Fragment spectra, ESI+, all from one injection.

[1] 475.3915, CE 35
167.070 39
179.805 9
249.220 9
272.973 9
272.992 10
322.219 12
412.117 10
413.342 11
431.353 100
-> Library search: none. Ranked ion formulas (unconfirmed): C29H51N2O3+ 0.26. RT = 5.6 min

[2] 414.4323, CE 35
71.086 12 C5H11+
72.036 11
165.091 13
256.271 10
271.155 17
327.775 11
366.411 12 C25H52N+ (loss of CH4O2)
396.422 100 C26H54NO+ (loss of H2O)
414.433 31 C26H56NO2+ (precursor)
-> C26H56NO2+; most likely C26H55NO2 as [M+H]+. No structure assigned. RT = 5.6 min

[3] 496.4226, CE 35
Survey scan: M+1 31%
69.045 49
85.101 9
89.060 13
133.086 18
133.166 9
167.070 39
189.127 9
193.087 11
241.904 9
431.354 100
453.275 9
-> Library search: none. Formula: undetermined. Low-mass fragments fit 89.060 C4H9O2+, 85.101 C6H13+, 69.045 C3H5N2+. RT = 5.6 min

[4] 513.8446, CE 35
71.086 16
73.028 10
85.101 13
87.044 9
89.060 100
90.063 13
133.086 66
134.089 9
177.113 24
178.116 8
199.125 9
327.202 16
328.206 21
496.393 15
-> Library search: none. Formula: undetermined. Low-mass fragments fit 89.060 C4H9O2+, 87.044 C4H7O2+, 85.101 C6H13+, 73.028 C3H5O2+, 71.086 C5H11+. Possible markers: 89.060 (polyethylene glycol unit). RT = 5.6 min

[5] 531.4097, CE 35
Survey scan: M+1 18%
71.086 13 C5H11+
73.029 24 C3H5O2+
85.101 24 C6H13+
105.001 100 C3H5O2S+
119.022 9
282.918 10
345.211 14 C18H33O4S+
384.301 10
387.237 10
470.368 15
480.686 10
513.385 17
513.515 19
529.886 10
-> C30H59O5S+; most likely C30H58O5S as [M+H]+. No structure assigned. RT = 5.6 min.
Candidates for C30H58O5S [M+H]+, with the chance of each: 0.29 Didodecyl 3,3'-sulphinylbispropionate, CCCCCCCCCCCCOC(=O)CC[S+]([O-])CCC(=O)OCCCCCCCCCCCC; 0.04 dibutyl 2-(1-hexadecoxyethylsulfanyl)butanedioate, CCCCCCCCCCCCCCCCOC(C)SC(CC(=O)OCCCC)C(=O)OCCCC; 0.03 CCCCCCCCCCCCOC(=O)CCSCC(O)C(=O)OCCCCCCCCCCCC; 0.64 not listed

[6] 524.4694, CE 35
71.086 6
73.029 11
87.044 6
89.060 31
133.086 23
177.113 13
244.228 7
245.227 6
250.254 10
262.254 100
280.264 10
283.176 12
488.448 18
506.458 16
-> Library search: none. Formula: undetermined. Low-mass fragments fit 89.060 C4H9O2+, 87.044 C4H7O2+, 73.029 C3H5O2+, 71.086 C5H11+. Possible markers: 89.060 (polyethylene glycol unit). The spectrum may be mixed. RT = 5.7 min

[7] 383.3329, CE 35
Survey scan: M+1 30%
69.070 4
71.086 3
81.070 8 C6H9+
83.086 7 C6H11+
95.086 9 C7H11+
97.101 7 C7H13+
109.101 8 C8H13+
121.065 100 C8H9O+
123.117 4
135.081 5 C9H11O+
147.081 11 C10H11O+
161.096 9 C11H13O+
383.332 10 C27H43O+ (precursor)
-> Best ion formula, uncertain: C27H43O+. Possibly formed in the source. RT = 5.7 min

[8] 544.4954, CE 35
89.060 11
114.103 6
252.268 9 C17H34N+
264.270 27 C18H34N+
265.253 14 C18H33O+
270.280 6 C17H36NO+
282.280 70 C18H36NO+
300.290 25 C18H38NO2+
373.671 7
508.473 21 C32H62NO3+ (loss of 2 H2O)
526.484 100 C32H64NO4+ (loss of H2O)
544.491 18 C32H66NO5+ (precursor)
-> A weak lead: Cer 32:0;O4, C32H65NO5, [M+H]+. RT = 5.7 min

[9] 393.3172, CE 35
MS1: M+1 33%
69.070 19 C5H9+
83.086 6 C6H11+
109.101 4 C8H13+
183.117 3 C14H15+
197.133 3 C15H17+
199.112 3 C14H15O+
209.133 3 C16H17+
215.143 3 C15H19O+
224.156 4
253.159 13 C18H21O+
267.175 5 C19H23O+
268.183 60 C19H24O+•
269.190 3 C19H25O+
393.317 100 C28H41O+ (precursor)
-> [M+H]+ of C28H40O; best candidate, uncertain: Ergosta-4,6,8(14),22-tetraen-3-one, CC(C)C(C)C=CC(C)C1CCC2=C3C=CC4=CC(=O)CCC4(C)C3CCC21C. RT = 5.7 min.
Candidates for C28H40O [M+H]+, with the chance of each: 0.67 Ergosta-4,6,8(14),22-tetraen-3-one, CC(C)C(C)C=CC(C)C1CCC2=C3C=CC4=CC(=O)CCC4(C)C3CCC21C; 0.33 not listed

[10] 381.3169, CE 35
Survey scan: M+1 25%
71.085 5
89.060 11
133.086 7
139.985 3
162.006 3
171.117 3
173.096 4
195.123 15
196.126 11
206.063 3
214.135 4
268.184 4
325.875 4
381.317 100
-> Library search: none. Formula: undetermined. Low-mass fragments fit 171.117 C13H15+, 89.060 C4H9O2+, 71.085 C5H11+. Possible markers: 89.060 (polyethylene glycol unit). RT = 5.7 min

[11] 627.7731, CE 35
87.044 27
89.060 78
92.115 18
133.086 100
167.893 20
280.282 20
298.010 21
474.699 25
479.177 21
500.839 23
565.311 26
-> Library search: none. Formula: undetermined. Low-mass fragments fit 89.060 C4H9O2+, 87.044 C4H7O2+. Possible markers: 89.060 (polyethylene glycol unit). The spectrum may be mixed. RT = 5.7 min

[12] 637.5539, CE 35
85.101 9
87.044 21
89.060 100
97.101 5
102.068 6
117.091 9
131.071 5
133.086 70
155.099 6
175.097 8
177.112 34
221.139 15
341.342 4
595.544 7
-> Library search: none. Formula: undetermined. Low-mass fragments fit 131.071 C6H11O3+, 117.091 C6H13O2+, 97.101 C7H13+, 89.060 C4H9O2+, 87.044 C4H7O2+, 85.101 C6H13+. Possible markers: 89.060 (polyethylene glycol unit). The spectrum may be mixed. RT = 5.7 min

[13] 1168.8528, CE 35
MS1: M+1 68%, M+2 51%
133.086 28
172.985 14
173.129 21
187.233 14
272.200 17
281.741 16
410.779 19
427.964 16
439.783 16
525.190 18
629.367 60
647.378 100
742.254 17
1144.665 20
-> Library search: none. Formula: undetermined. Low-mass fragments fit 173.129 C8H17N2O2+. RT = 5.7 min

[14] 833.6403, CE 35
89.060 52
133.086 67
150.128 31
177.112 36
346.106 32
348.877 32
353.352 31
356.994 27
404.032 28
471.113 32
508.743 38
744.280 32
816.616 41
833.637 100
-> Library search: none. Formula: undetermined. Low-mass fragments fit 150.128 C10H16N+, 89.060 C4H9O2+. Possible markers: 89.060 (polyethylene glycol unit). RT = 5.8 min

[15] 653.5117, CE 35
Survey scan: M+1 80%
83.086 14 C6H11+
95.085 19 C7H11+
97.101 14 C7H13+
106.050 39 C3H8NO3+
116.034 22 C4H6NO3+
135.117 16 C10H15+
145.061 80 C5H9N2O3+
249.816 12
280.264 48 C18H34NO+
308.259 100 C19H34NO2+
326.270 17 C19H36NO3+
395.292 51 C22H39N2O4+
413.302 28 C22H41N2O5+
635.499 33 C37H67N2O6+ (loss of H2O)
-> C37H69N2O7+; most likely C37H68N2O7 as [M+H]+. No structure assigned. RT = 5.8 min.
Candidates for C37H68N2O7 [M+H]+, with the chance of each: 0.28 CC(C)CCCCCCCC=CCCC(=O)OC(CCCCCCCCCCCC(C)C)CC(=O)NCC(=O)NC(CO)C(=O)O; 0.16 CCCCCC=CCCCCCCCC(=O)OC(CCCCCCCC)CCCCCCCC(=O)NCC(=O)NC(CO)C(=O)O; 0.56 not listed

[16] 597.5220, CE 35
85.101 15 C6H13+
89.060 55
115.087 100 C5H11N2O+
133.086 28
145.078 14
177.113 16
233.733 14
285.117 14
305.260 17
323.269 50 C19H35N2O2+
341.282 17
393.980 15
579.513 15
597.521 95 C35H69N2O5+ (precursor)
-> [M+H]+ of C35H68N2O5; a weak lead is CCCCCCCCCCCCCCCC(=O)OC(CCCCCC)CCCCCCC(=O)NC(CCCN)C(=O)O or something close to it. Likely class: Carboxylic acids and derivatives. The spectrum may be mixed. RT = 5.8 min.
Candidates for C35H68N2O5 [M+H]+, with the chance of each: 0.42 CCCCCCCCCCCCCCCC(=O)OC(CCCCCC)CCCCCCC(=O)NC(CCCN)C(=O)O; 0.07 CCCCCCCCCCCCCCCC(=O)OC(CCCCCCCCCCC)CC(=O)NC(CCCN)C(=O)O (in silico); 0.51 not listed

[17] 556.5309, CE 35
85.101 8 C6H13+
87.044 7 C4H7O2+
89.060 100
117.849 3
133.086 76
177.112 36
221.138 6
283.176 5
301.275 4
327.202 11
371.229 92
507.892 3
539.416 27
-> Best ion formula, uncertain: C34H70NO4+. The spectrum may be mixed. RT = 5.8 min

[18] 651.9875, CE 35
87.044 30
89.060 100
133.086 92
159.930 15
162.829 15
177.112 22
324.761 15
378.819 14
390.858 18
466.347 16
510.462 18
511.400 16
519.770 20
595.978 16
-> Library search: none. Formula: undetermined. Low-mass fragments fit 89.060 C4H9O2+, 87.044 C4H7O2+. Possible markers: 89.060 (polyethylene glycol unit). The spectrum may be mixed. RT = 5.8 min

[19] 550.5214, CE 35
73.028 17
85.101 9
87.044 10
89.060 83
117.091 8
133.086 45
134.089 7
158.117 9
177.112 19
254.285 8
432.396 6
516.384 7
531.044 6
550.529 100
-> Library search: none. Formula: undetermined. Low-mass fragments fit 158.117 C8H16NO2+, 117.091 C6H13O2+, 89.060 C4H9O2+, 87.044 C4H7O2+, 85.101 C6H13+, 73.028 C3H5O2+. Possible markers: 89.060 (polyethylene glycol unit). RT = 5.8 min

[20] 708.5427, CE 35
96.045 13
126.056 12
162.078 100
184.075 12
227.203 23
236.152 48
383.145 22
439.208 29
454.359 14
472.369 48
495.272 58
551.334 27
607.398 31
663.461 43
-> C41H74NO8+; most likely C41H73NO8 as [M+H]+. No structure assigned. The spectrum may be mixed. RT = 5.9 min

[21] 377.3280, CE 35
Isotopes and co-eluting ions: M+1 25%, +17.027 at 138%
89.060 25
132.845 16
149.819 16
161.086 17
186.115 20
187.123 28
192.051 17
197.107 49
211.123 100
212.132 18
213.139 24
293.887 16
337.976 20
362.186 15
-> Best ion formula, uncertain: C21H45O5+. A better scan would help confirm this. Much of the strong signal is not assigned to this ion. RT = 5.9 min

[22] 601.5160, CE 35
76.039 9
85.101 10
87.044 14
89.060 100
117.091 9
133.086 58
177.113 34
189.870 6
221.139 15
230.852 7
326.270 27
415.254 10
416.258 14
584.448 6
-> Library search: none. Formula: undetermined. Low-mass fragments fit 117.091 C6H13O2+, 89.060 C4H9O2+, 87.044 C4H7O2+, 85.101 C6H13+, 76.039 C2H6NO2+. Possible markers: 89.060 (polyethylene glycol unit). RT = 5.9 min

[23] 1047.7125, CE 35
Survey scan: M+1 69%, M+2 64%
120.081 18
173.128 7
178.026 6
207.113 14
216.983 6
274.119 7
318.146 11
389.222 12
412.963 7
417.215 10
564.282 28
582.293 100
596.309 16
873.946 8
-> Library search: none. Formula: undetermined. Low-mass fragments fit 173.128 C8H17N2O2+, 120.081 C8H10N+. Possible markers: 120.081 (phenylalanine immonium). RT = 5.9 min

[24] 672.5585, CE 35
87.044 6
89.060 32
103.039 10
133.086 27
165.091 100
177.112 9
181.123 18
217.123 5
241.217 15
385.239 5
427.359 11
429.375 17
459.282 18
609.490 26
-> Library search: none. Formula: undetermined. Low-mass fragments fit 165.091 C10H13O2+, 103.039 C4H7O3+, 89.060 C4H9O2+, 87.044 C4H7O2+. Possible markers: 89.060 (polyethylene glycol unit). The spectrum may be mixed. RT = 6.0 min

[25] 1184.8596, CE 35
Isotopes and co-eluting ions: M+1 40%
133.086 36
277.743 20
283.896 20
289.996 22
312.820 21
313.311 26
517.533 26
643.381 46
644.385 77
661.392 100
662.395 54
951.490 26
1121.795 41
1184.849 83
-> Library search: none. Formula: undetermined. RT = 6.0 min

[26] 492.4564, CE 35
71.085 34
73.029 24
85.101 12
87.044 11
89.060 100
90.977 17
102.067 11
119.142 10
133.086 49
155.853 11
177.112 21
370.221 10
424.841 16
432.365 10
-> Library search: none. Formula: undetermined. Low-mass fragments fit 89.060 C4H9O2+, 87.044 C4H7O2+, 85.101 C6H13+, 73.029 C3H5O2+, 71.085 C5H11+. Possible markers: 89.060 (polyethylene glycol unit). The spectrum may be mixed. RT = 6.0 min

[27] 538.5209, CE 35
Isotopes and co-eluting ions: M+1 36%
89.060 6
95.086 10 C7H11+
97.101 6 C7H13+
153.128 5 C10H17O+
238.253 6 C16H32N+
247.243 8 C18H31+
256.264 78 C16H34NO+
265.253 14 C18H33O+
276.269 5 C19H34N+
282.280 58 C18H36NO+
300.289 7 C18H38NO2+
520.467 5
520.510 100 C34H66NO2+ (loss of H2O)
538.524 29 C34H68NO3+ (precursor)
-> C34H68NO3+; most likely C34H67NO3 as [M+H]+. No structure assigned. RT = 6.0 min.
Candidates for C34H67NO3 [M+H]+, with the chance of each: 0.12 N-palmitoyl-3-ketodihydrosphingosine, CCCCCCCCCCCCCCCC(=O)NC(CO)C(=O)CCCCCCCCCCCCCCC; 0.88 not listed

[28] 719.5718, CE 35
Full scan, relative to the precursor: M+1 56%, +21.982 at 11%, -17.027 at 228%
86.097 10 C5H12N+
125.001 6 C2H6O4P+
184.075 100 C12H10NO+
719.577 8 C39H80N2O7P+ (precursor)
-> C39H80N2O7P+; most likely C39H79N2O7P as [M+H]+. No structure assigned. RT = 6.0 min

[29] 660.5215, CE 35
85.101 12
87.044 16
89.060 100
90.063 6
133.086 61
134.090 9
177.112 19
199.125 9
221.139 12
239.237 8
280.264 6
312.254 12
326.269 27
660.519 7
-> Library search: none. Formula: undetermined. Low-mass fragments fit 89.060 C4H9O2+, 87.044 C4H7O2+, 85.101 C6H13+. Possible markers: 89.060 (polyethylene glycol unit). The spectrum may be mixed. RT = 6.1 min

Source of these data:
Organism or sample type: Homo sapiens
MS platform: Obitrap ID-X Tribrid
Decomposition stage: Skeletonised
Clinical group: deceased body donor
Time: 219 days post-mortem
Material: tibial bone
Method: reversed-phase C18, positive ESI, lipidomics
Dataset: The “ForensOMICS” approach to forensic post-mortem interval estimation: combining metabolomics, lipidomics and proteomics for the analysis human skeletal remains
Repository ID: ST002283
